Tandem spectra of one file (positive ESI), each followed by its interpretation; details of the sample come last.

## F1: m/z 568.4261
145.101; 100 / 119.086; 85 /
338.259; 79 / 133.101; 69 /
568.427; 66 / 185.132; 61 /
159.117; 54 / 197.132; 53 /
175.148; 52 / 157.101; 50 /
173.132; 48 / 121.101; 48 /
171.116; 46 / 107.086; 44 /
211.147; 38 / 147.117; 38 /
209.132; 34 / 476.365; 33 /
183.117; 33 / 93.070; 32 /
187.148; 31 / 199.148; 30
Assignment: Fragments with one fitting formula: 145.101 C11H13+, 133.101 C10H13+, 119.086 C9H11+. Ranked ion formulas (unconfirmed): C38H54N3O+, score 0.16. Retention time: 439 s.

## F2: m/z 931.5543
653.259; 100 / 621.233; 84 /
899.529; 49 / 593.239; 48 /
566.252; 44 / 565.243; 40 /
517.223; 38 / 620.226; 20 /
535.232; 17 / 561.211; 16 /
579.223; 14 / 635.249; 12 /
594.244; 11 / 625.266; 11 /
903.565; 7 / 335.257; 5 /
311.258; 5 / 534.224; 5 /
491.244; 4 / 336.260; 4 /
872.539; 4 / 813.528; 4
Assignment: Precursor loses CH4O to 899.529. Ion formula probably C56H75N4O8+. Retention time: 482 s.
Ranked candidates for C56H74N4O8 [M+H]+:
  0.16 C=CC1=C(C)C2=NC1=CC1=NC(=C(CC)C1=CO)C=C1N=C3C(=C1C)C(=O)OC(OC)(C(=O)OC)C3=C1NC(=C2)C(C)C1CCC(=O)OCC=C(C)CCCC(C)CCCC(C)CCCC(C)C
  0.13 C=CC1=C(C)C2=NC1=CC1=NC(=C(CC)C1=CO)C=C1N=C(C(C(=O)OC)=C1C)C(C(=O)C(=O)OC)=C1NC(=C2)C(C)C1CCC(=O)OCC=C(C)CCCC(C)CCCC(C)CCCC(C)C
  0.71 something else

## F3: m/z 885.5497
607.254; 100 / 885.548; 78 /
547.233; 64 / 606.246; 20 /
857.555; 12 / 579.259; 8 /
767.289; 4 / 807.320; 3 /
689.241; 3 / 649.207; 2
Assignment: Precursor loses CO to 857.555. [M+H]+ of C55H72N4O6; a weak lead is Pheophytin-b, C=Cc1c(C)c2cc3nc(c4c5[nH]c(cc6nc(cc1[nH]2)C(C=O)=C6CC)c(C)c5C(=O)C4C(=O)OC)C(CCC(=O)OCC=C(C)CCCC(C)CCCC(C)CCCC(C)C)C3C or something close to it. Class: Tetrapyrroles and derivatives. Retention time: 484 s.
Ranked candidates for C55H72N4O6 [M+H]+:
  0.66 Pheophytin-b, C=Cc1c(C)c2cc3nc(c4c5[nH]c(cc6nc(cc1[nH]2)C(C=O)=C6CC)c(C)c5C(=O)C4C(=O)OC)C(CCC(=O)OCC=C(C)CCCC(C)CCCC(C)CCCC(C)C)C3C
  0.34 something else

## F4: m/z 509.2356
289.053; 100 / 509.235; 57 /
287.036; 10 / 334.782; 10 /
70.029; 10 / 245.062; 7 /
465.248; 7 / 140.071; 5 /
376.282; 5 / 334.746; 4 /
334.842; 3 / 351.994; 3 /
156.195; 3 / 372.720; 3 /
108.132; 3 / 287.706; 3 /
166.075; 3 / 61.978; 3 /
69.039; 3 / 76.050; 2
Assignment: Ion formula probably C24H38NaO10+. A better scan would help confirm this. Retention time: 392 s.

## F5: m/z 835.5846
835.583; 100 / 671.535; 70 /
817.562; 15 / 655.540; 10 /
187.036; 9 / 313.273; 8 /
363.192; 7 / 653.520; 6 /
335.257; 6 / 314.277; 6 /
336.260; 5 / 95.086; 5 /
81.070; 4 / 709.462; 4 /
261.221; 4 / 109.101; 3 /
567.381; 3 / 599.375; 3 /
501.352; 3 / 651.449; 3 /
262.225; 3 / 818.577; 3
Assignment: Fragments with one fitting formula: 95.086 C7H11+, 81.070 C6H9+. Retention time: 501 s.

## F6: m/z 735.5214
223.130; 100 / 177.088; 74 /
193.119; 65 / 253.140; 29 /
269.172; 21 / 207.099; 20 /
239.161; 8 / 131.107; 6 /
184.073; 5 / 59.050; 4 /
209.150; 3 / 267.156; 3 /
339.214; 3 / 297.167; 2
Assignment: Fragments with one fitting formula: 131.107 C7H15O2+. Ranked ion formulas (unconfirmed): C37H76NaO12+, score 0.18. Retention time: 479 s.

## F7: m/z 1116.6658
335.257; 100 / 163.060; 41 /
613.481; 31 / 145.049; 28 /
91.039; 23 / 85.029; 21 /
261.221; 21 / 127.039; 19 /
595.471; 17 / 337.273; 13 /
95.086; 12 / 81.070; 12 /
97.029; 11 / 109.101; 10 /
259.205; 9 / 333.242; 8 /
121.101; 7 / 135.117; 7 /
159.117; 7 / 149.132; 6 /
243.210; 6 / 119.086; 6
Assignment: Fragments with one fitting formula: 127.039 C6H7O3+, 91.039 C3H7O3+, 85.029 C4H5O2+. Retention time: 468 s.

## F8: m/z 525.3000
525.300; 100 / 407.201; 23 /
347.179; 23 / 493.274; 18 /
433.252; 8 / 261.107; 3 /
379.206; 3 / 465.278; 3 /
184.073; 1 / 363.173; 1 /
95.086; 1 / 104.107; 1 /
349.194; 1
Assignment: Precursor loses CH4O to 493.274, C2H4O2 to 465.278. Ranked ion formulas (unconfirmed): C27H45N2O6S+, score 0.29. Retention time: 477 s.

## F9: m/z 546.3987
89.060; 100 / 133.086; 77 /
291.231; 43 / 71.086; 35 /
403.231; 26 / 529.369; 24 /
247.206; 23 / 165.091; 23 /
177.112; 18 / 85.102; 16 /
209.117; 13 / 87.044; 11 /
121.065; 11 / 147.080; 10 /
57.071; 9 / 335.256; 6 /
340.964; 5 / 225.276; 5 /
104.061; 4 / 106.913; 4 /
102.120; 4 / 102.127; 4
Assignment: [M+NH4]+ of C29H52O8; best candidate, uncertain: CCCCCCCCCc1ccc(OCCOCCOCCOCCOCCOCCOCCO)cc1. Class: Phenol ethers. Retention time: 435 s.
Ranked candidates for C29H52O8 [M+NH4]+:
  0.55 CCCCCCCCCc1ccc(OCCOCCOCCOCCOCCOCCOCCO)cc1
  0.09 CCCCCCC(C)(C)c1ccc(OCCOCCOCCOCCOCCOCCOCCO)cc1
  0.04 CCC(C)CCC(CC)c1ccc(OCCOCCOCCOCCOCCOCCOCCO)cc1
  0.32 something else

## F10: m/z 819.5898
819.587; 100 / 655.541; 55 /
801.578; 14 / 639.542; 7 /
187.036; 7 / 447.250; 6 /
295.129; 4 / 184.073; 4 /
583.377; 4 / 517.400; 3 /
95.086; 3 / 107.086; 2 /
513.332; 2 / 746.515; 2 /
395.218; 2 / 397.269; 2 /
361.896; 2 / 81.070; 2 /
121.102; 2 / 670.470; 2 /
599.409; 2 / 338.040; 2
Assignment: Precursor loses H2O to 801.578. Ion formula probably C53H80NaO5+. Retention time: 501 s.

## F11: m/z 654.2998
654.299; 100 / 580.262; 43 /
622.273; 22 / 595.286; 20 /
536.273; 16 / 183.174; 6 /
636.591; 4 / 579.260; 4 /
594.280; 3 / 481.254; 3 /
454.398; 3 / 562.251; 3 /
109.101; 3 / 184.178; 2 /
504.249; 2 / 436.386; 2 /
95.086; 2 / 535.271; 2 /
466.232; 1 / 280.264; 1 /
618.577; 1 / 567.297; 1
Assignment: Precursor loses CH4O to 622.273. Ion formula C37H41N4O7+; adduct and structure open. What was isolated is the M+1 isotope of that ion. Retention time: 488 s.

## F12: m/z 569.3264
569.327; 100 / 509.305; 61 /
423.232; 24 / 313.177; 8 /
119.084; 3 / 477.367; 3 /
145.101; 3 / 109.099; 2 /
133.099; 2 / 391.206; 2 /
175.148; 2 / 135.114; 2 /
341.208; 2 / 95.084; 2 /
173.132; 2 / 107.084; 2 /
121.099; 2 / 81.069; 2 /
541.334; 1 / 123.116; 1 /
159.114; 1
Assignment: Precursor loses C2H4O2 to 509.305. Ion formula probably C35H46NaO5+. A better scan would help confirm this. Retention time: 495 s.

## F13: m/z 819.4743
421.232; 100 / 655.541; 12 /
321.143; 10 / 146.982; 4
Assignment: Ion formula probably C36H78NaO14P2+. Class: Organic phosphoric acids and derivatives. Retention time: 494 s.

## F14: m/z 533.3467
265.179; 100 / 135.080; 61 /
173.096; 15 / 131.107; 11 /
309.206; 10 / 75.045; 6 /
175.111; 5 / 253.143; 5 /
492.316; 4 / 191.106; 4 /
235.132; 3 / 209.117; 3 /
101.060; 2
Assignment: Likely CCCCOCCOCC(O)COc1ccc(C(C)(C)c2ccc(OCC(O)COCCCC)cc2)cc1 (C31H48O7, [M+H]+). Retention time: 502 s.
Ranked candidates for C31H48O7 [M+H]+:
  0.74 CCCCOCCOCC(O)COc1ccc(C(C)(C)c2ccc(OCC(O)COCCCC)cc2)cc1
  0.26 something else

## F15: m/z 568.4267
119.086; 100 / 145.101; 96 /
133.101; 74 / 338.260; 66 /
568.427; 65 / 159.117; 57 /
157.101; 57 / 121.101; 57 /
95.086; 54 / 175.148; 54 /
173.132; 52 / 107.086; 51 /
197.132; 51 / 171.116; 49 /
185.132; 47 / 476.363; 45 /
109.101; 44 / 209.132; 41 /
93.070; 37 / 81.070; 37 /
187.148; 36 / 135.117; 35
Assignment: Fragments with one fitting formula: 145.101 C11H13+, 133.101 C10H13+, 119.086 C9H11+. Ranked ion formulas (unconfirmed): C38H54N3O+, score 0.15. Retention time: 507 s.

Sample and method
Sample origin: Thymus praecox
Acquired on: Orbitrap Fusion
Material: flower
Setting: botanical garden, adult live plants
Dataset: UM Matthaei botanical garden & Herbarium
Tags: Plant peptides
